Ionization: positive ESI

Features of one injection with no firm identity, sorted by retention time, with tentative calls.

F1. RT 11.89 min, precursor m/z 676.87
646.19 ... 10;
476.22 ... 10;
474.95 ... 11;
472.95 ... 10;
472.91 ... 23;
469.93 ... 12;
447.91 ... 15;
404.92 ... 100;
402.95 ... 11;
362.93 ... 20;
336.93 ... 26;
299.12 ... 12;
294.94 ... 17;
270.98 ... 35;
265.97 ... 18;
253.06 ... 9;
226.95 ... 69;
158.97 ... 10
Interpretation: Reads as inorganic or metal-containing ion.

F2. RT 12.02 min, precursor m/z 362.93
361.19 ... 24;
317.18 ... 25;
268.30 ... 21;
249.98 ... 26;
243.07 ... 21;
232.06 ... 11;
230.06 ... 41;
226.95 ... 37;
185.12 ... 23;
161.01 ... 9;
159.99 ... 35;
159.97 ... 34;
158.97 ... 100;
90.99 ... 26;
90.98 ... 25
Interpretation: Reads as inorganic or metal-containing ion. A better scan would help confirm this.

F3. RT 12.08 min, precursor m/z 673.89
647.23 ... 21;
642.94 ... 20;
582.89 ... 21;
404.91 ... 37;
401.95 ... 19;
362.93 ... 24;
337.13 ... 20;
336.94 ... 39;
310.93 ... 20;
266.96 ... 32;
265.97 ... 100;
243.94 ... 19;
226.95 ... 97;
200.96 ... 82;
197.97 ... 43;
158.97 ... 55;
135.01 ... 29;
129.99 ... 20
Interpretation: Reads as inorganic or metal-containing ion.

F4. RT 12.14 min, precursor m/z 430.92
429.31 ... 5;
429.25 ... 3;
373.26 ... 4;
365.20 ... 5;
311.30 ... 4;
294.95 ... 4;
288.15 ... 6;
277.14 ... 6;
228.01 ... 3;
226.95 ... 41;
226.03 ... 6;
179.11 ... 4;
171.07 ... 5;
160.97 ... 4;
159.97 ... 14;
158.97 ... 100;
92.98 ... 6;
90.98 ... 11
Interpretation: Reads as inorganic or metal-containing ion.

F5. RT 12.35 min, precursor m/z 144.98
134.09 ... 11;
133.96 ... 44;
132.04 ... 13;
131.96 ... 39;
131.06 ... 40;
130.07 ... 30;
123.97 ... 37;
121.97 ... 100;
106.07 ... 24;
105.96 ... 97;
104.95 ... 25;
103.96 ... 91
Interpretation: Reads as inorganic or metal-containing ion.

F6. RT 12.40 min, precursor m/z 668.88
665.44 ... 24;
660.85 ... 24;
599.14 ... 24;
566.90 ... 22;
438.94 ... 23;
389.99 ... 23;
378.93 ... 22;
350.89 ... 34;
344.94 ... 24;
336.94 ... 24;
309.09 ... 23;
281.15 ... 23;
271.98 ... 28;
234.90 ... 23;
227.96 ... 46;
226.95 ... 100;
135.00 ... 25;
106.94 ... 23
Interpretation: Reads as inorganic or metal-containing ion.

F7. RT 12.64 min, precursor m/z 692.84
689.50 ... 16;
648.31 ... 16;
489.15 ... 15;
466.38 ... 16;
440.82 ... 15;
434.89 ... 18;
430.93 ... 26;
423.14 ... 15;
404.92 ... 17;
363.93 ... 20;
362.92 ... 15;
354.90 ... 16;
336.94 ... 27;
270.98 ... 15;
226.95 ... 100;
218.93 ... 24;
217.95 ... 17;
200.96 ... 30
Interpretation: Reads as inorganic or metal-containing ion.

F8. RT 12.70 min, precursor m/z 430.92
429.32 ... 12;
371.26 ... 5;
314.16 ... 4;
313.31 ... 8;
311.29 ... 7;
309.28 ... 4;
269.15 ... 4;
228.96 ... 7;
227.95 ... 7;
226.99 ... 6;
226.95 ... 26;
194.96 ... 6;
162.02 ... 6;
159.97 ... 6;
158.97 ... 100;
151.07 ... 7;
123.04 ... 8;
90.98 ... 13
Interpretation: Reads as inorganic or metal-containing ion.

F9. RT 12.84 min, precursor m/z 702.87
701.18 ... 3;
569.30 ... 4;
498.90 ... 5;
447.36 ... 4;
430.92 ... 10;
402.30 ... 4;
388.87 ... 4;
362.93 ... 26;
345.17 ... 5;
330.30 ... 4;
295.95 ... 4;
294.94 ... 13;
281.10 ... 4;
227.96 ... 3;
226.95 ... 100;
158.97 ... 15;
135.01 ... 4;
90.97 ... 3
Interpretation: Reads as salt cluster ion (C10O10F15Na6+).

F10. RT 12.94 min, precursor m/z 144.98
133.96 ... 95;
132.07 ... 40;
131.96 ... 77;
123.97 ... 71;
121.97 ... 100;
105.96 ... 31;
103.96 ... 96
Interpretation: Reads as inorganic or metal-containing ion.

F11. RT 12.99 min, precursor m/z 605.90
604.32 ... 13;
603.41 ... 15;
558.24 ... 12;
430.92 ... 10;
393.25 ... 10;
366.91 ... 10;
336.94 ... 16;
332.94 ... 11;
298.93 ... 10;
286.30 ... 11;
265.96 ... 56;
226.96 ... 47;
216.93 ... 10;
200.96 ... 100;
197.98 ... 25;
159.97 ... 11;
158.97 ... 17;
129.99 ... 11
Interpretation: Reads as inorganic or metal-containing ion.

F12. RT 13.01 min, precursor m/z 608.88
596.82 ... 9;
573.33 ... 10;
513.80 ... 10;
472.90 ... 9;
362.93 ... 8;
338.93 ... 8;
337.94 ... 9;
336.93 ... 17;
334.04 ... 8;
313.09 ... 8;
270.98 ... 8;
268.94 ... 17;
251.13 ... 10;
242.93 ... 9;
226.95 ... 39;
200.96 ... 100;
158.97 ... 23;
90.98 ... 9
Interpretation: Reads as inorganic or metal-containing ion.

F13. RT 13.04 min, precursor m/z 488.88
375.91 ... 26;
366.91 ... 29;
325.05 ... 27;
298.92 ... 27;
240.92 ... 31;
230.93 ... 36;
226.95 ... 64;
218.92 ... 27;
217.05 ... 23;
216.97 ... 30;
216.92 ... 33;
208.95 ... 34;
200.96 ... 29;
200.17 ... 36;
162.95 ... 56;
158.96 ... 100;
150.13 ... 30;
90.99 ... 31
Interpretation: Reads as inorganic or metal-containing ion.

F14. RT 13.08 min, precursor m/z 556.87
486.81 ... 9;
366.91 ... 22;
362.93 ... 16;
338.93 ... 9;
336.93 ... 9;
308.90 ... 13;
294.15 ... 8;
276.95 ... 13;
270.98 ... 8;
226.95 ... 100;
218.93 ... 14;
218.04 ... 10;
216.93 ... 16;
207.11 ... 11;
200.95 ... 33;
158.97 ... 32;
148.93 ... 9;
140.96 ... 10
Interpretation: Reads as inorganic or metal-containing ion.

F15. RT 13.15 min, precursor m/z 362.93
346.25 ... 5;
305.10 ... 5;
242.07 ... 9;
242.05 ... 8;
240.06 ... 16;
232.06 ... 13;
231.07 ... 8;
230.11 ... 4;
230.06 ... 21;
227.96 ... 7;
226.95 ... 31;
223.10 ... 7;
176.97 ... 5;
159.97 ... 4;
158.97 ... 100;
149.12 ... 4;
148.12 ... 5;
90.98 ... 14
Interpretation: Reads as inorganic or metal-containing ion. A better scan would help confirm this.
